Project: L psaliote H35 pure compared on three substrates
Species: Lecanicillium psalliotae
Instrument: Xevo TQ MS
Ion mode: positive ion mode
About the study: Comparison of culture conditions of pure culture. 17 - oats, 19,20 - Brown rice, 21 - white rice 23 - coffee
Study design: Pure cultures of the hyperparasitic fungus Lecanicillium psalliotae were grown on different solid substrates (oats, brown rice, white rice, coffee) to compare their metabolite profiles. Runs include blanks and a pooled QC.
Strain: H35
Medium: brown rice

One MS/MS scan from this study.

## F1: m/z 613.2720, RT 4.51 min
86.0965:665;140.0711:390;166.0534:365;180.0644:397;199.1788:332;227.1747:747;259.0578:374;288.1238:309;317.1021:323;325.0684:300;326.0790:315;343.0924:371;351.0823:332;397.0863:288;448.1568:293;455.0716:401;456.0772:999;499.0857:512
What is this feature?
Low-mass fragments fit 140.0711 C7H10NO2+, 86.0965 C5H12N+. Often a marker: 86.0965 (leucine or isoleucine immonium); isomers are possible. Formula: undetermined. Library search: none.
